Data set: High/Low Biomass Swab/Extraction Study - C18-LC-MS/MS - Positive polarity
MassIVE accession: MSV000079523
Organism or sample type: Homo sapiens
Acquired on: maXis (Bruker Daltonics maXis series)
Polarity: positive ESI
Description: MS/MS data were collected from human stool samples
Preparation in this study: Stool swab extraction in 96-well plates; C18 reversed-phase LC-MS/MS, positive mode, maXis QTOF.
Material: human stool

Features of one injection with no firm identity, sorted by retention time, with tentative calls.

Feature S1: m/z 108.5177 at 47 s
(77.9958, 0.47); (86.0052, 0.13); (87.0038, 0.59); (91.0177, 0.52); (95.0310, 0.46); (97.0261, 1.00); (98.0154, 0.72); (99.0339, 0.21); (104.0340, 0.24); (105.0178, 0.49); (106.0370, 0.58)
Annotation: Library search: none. No formula scored well.

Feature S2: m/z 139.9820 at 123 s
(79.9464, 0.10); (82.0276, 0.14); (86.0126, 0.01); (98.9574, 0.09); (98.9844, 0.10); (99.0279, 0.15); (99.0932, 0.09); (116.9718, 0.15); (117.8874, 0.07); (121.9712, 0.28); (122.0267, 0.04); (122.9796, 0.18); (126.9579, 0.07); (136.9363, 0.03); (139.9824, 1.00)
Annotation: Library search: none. No formula scored well. Mass differences fit H2O to 121.9712.

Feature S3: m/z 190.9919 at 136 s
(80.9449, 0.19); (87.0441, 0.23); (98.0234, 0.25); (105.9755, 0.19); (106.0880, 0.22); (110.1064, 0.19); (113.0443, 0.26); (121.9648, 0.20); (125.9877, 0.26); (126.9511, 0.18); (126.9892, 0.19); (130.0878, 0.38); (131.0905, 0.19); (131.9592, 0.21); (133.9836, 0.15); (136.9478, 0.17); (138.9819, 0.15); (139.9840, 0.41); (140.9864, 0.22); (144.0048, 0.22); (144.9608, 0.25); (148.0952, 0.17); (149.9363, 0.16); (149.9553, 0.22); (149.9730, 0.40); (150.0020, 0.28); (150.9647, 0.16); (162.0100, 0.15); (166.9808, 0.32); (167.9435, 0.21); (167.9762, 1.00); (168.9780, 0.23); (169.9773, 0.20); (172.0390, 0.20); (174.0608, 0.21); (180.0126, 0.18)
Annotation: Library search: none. No formula scored well.

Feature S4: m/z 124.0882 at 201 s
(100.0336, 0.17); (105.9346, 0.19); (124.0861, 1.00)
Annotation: Tentative composition C6H10N3+. This scan alone may not settle the call.

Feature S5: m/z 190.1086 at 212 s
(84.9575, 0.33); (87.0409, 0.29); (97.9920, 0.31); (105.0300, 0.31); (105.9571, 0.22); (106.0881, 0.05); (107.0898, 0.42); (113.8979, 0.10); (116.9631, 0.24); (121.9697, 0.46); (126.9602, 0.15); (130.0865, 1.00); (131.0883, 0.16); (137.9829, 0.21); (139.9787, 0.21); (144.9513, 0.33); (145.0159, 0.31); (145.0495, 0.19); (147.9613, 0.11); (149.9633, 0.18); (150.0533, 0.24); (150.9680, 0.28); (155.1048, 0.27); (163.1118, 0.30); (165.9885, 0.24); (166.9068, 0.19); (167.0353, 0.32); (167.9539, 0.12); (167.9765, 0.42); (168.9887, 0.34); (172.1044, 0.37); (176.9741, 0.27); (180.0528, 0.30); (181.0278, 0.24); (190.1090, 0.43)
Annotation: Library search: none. No formula scored well. Mass differences fit C2H7N to 145.0495, C2H4O2 to 130.0865.

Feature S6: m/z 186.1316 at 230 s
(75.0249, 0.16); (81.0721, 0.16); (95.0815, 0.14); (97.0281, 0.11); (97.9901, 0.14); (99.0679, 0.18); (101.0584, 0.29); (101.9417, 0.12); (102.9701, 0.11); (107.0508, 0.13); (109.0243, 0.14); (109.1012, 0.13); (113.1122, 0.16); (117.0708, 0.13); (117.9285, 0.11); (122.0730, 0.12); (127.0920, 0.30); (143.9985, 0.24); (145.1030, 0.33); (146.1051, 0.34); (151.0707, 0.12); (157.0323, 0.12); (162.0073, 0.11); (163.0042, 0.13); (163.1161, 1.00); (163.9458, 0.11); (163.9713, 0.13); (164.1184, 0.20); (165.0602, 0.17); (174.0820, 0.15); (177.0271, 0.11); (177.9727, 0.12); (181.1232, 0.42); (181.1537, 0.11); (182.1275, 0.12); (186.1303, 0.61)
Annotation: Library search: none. No formula scored well.

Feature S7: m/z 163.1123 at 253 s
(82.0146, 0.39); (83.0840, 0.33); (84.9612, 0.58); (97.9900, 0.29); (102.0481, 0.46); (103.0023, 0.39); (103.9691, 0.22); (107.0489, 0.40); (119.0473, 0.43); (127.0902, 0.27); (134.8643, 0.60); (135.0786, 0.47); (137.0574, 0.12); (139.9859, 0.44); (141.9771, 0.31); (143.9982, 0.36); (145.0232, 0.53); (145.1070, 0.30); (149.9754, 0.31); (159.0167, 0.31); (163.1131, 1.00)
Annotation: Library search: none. No formula scored well. Mass differences fit 2 H2O to 127.0902, C4H8 to 107.0489.

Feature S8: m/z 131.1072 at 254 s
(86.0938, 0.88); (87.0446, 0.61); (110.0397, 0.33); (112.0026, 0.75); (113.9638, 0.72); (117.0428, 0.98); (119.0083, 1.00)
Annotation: Tentative composition C7H15O2+.

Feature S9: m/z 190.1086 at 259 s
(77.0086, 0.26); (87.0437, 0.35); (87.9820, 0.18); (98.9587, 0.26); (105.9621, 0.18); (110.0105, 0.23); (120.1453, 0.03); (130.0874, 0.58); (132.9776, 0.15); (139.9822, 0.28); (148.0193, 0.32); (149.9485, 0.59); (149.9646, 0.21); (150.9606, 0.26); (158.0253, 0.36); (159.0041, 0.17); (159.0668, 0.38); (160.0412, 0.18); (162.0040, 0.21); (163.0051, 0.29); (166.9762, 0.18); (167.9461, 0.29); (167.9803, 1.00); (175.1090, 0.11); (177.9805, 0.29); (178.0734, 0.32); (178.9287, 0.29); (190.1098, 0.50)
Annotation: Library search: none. No formula scored well. Mass differences fit CH5N to 159.0668, C2H4O2 to 130.0874. Small ions: 130.0874 C6H12NO2+, 87.0437 C4H7O2+.

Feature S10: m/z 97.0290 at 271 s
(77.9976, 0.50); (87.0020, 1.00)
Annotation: Tentative composition C5H5O2+. Possibly formed in the source. Some main peaks are unassigned, so the spectrum may be mixed.

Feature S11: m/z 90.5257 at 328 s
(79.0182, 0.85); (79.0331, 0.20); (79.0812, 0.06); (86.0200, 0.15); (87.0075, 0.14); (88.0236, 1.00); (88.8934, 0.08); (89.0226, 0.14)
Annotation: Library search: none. No formula scored well.

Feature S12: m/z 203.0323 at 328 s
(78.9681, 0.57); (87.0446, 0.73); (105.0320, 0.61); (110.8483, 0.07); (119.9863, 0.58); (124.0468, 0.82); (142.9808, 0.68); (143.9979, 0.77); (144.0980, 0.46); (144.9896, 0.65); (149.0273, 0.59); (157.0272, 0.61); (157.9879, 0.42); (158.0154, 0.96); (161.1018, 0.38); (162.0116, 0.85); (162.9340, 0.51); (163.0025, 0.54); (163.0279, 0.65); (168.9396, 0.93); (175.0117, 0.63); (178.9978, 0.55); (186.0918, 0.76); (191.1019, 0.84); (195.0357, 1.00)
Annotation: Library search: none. No formula scored well. Mass differences fit CH2O2 to 157.0272.

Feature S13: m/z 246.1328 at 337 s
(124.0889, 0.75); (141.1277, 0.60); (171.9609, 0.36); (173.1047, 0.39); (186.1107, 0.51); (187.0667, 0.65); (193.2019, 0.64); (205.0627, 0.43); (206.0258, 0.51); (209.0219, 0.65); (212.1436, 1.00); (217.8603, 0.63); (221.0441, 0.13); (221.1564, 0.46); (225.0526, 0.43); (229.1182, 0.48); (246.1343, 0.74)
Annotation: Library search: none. No formula scored well. Mass differences fit H2S to 212.1436, C2H4O2 to 186.1107.

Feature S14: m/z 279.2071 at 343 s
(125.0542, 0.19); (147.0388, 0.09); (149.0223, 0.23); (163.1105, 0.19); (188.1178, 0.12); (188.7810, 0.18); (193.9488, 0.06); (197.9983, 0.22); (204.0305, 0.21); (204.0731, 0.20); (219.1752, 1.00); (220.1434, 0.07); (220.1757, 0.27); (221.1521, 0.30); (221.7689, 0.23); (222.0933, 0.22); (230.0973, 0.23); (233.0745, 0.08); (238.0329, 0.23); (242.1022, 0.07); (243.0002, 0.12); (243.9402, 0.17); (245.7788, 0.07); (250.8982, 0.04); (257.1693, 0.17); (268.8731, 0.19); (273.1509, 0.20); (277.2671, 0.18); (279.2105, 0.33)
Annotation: Tentative composition C16H27N2O2+. Some main peaks are unassigned, so the spectrum may be mixed.

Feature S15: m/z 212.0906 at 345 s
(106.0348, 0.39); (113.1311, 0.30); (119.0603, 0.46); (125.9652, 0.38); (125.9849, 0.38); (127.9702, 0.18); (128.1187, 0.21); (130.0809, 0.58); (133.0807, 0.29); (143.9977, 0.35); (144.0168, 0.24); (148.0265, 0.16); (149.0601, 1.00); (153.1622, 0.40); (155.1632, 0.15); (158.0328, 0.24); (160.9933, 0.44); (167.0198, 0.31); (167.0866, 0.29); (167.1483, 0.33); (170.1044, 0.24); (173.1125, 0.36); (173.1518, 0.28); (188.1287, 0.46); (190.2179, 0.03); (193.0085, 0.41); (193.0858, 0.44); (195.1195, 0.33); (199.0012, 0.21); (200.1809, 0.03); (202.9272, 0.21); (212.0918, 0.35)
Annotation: Tentative composition C8H15NNaO4+. Another ion of the same compound would help confirm this. Some main peaks are unassigned, so the spectrum may be mixed.

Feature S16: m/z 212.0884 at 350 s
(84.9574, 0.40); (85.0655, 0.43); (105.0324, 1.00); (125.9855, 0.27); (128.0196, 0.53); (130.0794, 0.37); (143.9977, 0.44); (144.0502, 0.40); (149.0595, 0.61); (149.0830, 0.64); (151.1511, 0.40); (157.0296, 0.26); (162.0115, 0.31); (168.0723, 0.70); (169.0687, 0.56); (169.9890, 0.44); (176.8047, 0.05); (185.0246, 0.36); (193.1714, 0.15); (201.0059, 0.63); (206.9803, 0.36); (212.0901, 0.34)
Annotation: Tentative composition C8H15NNaO4+. Another ion of the same compound would help confirm this. Some main peaks are unassigned, so the spectrum may be mixed.
